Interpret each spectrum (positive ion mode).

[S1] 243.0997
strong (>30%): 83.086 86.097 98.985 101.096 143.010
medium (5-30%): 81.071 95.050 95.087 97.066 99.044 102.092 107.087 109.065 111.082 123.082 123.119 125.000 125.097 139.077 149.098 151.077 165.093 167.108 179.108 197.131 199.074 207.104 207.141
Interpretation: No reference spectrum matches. Formula: undetermined. By mass alone: 109.065 C7H9O+, 102.092 C5H12NO+, 101.096 C6H13O+, 99.044 C5H7O2+, 95.050 C6H7O+, 86.097 C5H12N+, 83.086 C6H11+. Elutes at 1.5 min.

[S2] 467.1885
strong (>30%): 305.157 [C12H26NaO7+]
medium (5-30%): 306.161 449.183
weak (<5%): 123.045 139.040 287.129
Interpretation: Likely formula C21H32O10 ([M+Na]+, ion C21H32NaO10+). This ion alone may not settle the call. Elutes at 1.5 min.

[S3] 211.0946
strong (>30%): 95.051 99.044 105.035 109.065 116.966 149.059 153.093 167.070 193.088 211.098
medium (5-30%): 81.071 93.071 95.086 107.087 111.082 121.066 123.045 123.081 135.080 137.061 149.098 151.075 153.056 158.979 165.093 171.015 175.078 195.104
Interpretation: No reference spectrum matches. Formula: undetermined. By mass alone: 135.080 C9H11O+, 99.044 C5H7O2+, 95.086 C7H11+. Elutes at 1.6 min.

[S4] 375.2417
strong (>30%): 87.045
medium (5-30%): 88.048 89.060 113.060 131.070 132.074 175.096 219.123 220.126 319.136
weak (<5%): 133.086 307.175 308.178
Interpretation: Tentative composition C15H36NO9+. The selected precursor is its M+1 isotope peak. Elutes at 2.0 min.

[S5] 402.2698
strong (>30%): 85.029 [C4H5O2+] 87.045 [C4H7O2+] 89.060 [C4H9O2+] 103.039 [C4H7O3+] 123.117 [C9H15+] 133.086 207.138 [C13H19O2+]
medium (5-30%): 86.098 109.102 [C8H13+] 113.061 121.101 [C9H13+] 125.060 [C7H9O2+] 129.055 [C6H9O3+] 131.070 [C6H11O3+] 147.067 147.117 [C11H15+] 149.096 [C10H13O+] 173.129 175.097 [C8H15O4+] 177.115 [C11H15NO+•] 189.127 [C13H17O+] 191.091 [C8H15O5+] 219.126 [C13H17NO2+•] 225.148 307.176 [C14H27O7+] 367.197 385.214
weak (<5%): 81.070 [C6H9+]
Interpretation: Likely formula C17H36O9 ([M+NH4]+, ion C17H40NO9+). This scan alone may not settle the call. Elutes at 2.0 min.

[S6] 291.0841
strong (>30%): 123.044 [C7H7O2+] 139.039 [C7H7O3+]
medium (5-30%): 140.042 147.044 [C9H7O2+] 165.054 [C9H9O3+] 207.065 [C11H11O4+] 291.085 [C15H15O6+ precursor]
weak (<5%): 124.047 161.060 [C10H9O2+]
Interpretation: [M+H]+ of C15H14O6, probably epicatechin, Oc1cc(O)c2c(c1)OC(c1ccc(O)c(O)c1)C(O)C2. Elutes at 2.0 min.
Candidates for C15H14O6 [M+H]+, with the chance of each: 84% epicatechin, Oc1cc(O)c2c(c1)OC(c1ccc(O)c(O)c1)C(O)C2; 16% other

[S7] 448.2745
strong (>30%): 87.045 [C4H7O2+]
medium (5-30%): 88.049 89.060 [C4H9O2+] 113.060 [C6H9O2+] 131.070 [C6H11O3+] 133.086 163.078 167.070 [C9H11O3+] 175.097 [C8H15O4+] 177.112 [C8H17O4+] 195.102 [C11H15O3+] 213.112 [C11H17O4+] 219.123 [C10H19O5+] 395.227 [C18H35O9+]
weak (<5%): 95.051
Interpretation: Tentative composition C18H42NO11+. Elutes at 2.1 min.

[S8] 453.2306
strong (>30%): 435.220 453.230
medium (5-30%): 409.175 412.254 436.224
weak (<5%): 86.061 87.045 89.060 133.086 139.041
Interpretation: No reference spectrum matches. Formula: undetermined. Precursor loses H2O to 435.220. By mass alone: 89.060 C4H9O2+, 86.061 C4H8NO+. Elutes at 2.1 min.

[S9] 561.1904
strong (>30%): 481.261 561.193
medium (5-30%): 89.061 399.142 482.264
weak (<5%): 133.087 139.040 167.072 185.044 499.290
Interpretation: Likely formula C26H34O12 ([M+Na]+, ion C26H34NaO12+). Elutes at 2.1 min.

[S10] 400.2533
strong (>30%): 89.060 [C4H9O2+] 101.060 [C5H9O2+] 133.086 177.112 [C8H17O4+] 327.201 [C14H31O8+]
medium (5-30%): 86.098 87.045 99.044 [C5H7O2+] 103.040 103.076 107.051 123.045 131.072 145.050 [C6H9O4+] 145.088 167.073 [C12H9N+•] 205.109 239.153 283.180 315.092 328.208 330.110 355.196 [C15H31O9+] 383.148 383.235
weak (<5%): 385.250
Interpretation: Likely formula C17H34O9 ([M+NH4]+, ion C17H38NO9+). Elutes at 2.2 min.
Candidates for C17H34O9 [M+NH4]+, with the chance of each: 24% CCOC(=O)CCOCCOCCOCCOCCOCCOCCO; 11% OCCOCCOCCOCCOCCOCCOCCOCC1CO1; 65% other

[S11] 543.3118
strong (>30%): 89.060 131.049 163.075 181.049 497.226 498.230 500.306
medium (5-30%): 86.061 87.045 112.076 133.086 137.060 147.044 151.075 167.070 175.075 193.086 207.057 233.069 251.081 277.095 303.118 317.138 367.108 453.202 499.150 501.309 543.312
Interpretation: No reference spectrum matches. Formula: undetermined. Precursor loses HNCO to 500.306. By mass alone: 112.076 C6H10NO+, 89.060 C4H9O2+, 87.045 C4H7O2+, 86.061 C4H8NO+. Elutes at 2.2 min.

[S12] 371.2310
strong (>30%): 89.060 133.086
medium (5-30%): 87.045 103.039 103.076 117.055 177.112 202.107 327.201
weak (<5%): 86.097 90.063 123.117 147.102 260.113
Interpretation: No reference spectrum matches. Formula: undetermined. By mass alone: 117.055 C5H9O3+, 103.076 C5H11O2+, 103.039 C4H7O3+, 89.060 C4H9O2+, 87.045 C4H7O2+. Elutes at 2.3 min.

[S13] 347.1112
strong (>30%): 123.044 [C7H7O2+] 151.039 [C8H7O3+] 195.065 [C10H11O4+]
medium (5-30%): 86.097 99.044 [C5H7O2+] 124.049 137.060 [C8H9O2+] 139.039 [C7H7O3+] 147.044 [C9H7O2+] 149.062 152.044 161.060 [C10H9O2+] 165.055 [C9H9O3+] 167.070 [C9H11O3+] 173.060 [C11H9O2+] 175.075 [C11H11O2+] 177.055 [C10H9O3+] 181.086 [C10H13O3+] 185.081 [C9H13O4+] 191.073 196.071 207.065 [C11H11O4+] 209.120 285.076 [C16H13O5+] 295.195 303.086 [C16H15O6+] 311.092 [C18H15O5+] 329.102 [C18H17O6+]
Interpretation: Likely formula C18H18O7 ([M+H]+, ion C18H19O7+). Elutes at 2.3 min.

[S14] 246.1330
strong (>30%): 97.102 [C7H13+] 125.096 [C8H13O+] 169.086 [C9H13O3+] 182.117 [C10H16NO2+] 189.094 189.115 200.128 [C10H18NO3+] 228.123 [C11H18NO4+]
medium (5-30%): 76.040 [C2H6NO2+] 86.098 91.056 95.051 95.086 [C7H11+] 107.087 119.087 124.087 133.103 135.082 165.093 171.102 [C9H15O3+] 183.104 183.123 186.149 190.118 201.133 217.089 229.109 229.125
Interpretation: Likely formula C11H19NO5 ([M+H]+, ion C11H20NO5+). Elutes at 2.3 min.
Candidates for C11H19NO5 [M+H]+, with the chance of each: 22% 9-(carboxymethylamino)-9-oxononanoic acid, O=C(O)CCCCCCCC(=O)NCC(=O)O (in silico); 78% other

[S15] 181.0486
strong (>30%): 123.044 [C7H7O2+] 181.049 [C9H9O4+ precursor]
medium (5-30%): 85.029 [C4H5O2+] 95.049 [C6H7O+] 113.964 121.101 125.060 [C7H9O2+] 140.047 [C7H8O3+•] 155.070 171.065
weak (<5%): 82.042 93.070 [C7H9+] 95.086 97.065 [C6H9O+] 99.044 [C5H7O2+] 107.086 110.036 [C6H6O2+•] 111.044 [C6H7O2+] 119.086 123.080 131.974 135.080 137.060 [C8H9O2+] 137.096 142.026 153.055 [C8H9O3+] 163.075 165.091
Interpretation: [M+H-H2O]+ of C9H10O5; probably Syringic acid, COc1cc(C(=O)O)cc(OC)c1O or a near isomer. Elutes at 2.4 min.
Candidates for C9H10O5 [M+H-H2O]+, with the chance of each: 30% Syringic acid, COc1cc(C(=O)O)cc(OC)c1O; 70% other

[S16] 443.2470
strong (>30%): 89.060 [C4H9O2+] 133.086
medium (5-30%): 86.097 87.045 [C4H7O2+] 103.039 [C4H7O3+] 117.055 [C5H9O3+] 135.080 [C9H11O+] 177.112 [C8H17O4+] 233.117 [C14H17O3+]
weak (<5%): 103.076 [C5H11O2+] 134.091 187.111 [C13H15O+] 245.117
Interpretation: Likely formula C19H38O11 ([M+H]+, ion C19H39O11+). Elutes at 2.5 min.
Candidates for C19H38O11 [M+H]+, with the chance of each: 18% O=C(O)CCOCCOCCOCCOCCOCCOCCOCCOCCO; 6% COC(=O)COCCOCCOCCOCCOCCOCCOCCOCCO; 76% other

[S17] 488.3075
strong (>30%): 89.060 [C4H9O2+] 133.086
medium (5-30%): 87.045 [C4H7O2+] 99.045 103.039 [C4H7O3+] 103.076 [C5H11O2+] 131.070 [C6H11O3+] 145.049 [C6H9O4+] 145.086 [C7H13O3+] 147.102 [C7H15O3+] 177.112 [C8H17O4+] 221.142 415.254 [C18H39O10+] 443.256 473.297
weak (<5%): 86.098 101.061 205.110 276.149
Interpretation: Tentative composition C21H46NO11+. This scan alone may not settle the call. Elutes at 2.5 min.
Candidates for C21H42O11 [M+NH4]+, with the chance of each: 39% CCOC(=O)CCOCCOCCOCCOCCOCCOCCOCCOCCO; 61% other

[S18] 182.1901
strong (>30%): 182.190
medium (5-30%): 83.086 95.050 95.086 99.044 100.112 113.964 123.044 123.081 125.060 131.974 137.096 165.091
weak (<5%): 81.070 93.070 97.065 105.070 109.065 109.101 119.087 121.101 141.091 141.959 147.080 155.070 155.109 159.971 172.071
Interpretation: The ion is C12H24N+. Elutes at 2.5 min.

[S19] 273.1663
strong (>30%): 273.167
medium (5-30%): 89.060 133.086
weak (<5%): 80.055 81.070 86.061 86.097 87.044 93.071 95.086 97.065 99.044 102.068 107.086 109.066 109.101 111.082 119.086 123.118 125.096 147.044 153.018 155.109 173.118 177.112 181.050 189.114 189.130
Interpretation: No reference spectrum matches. Formula: undetermined. By mass alone: 119.086 C9H11+, 109.101 C8H13+, 107.086 C8H11+, 95.086 C7H11+, 89.060 C4H9O2+, 81.070 C6H9+. Elutes at 2.5 min.

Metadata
Source given for the study: environmental samples
Instrument: Q Exactive
Preparation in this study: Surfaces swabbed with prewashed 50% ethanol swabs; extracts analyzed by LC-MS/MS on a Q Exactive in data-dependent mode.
Sample metadata: material: surface swab; extract: 50% ethanol swab; setting: roommates apartment
Study: MS Human Habitat Group 4
MassIVE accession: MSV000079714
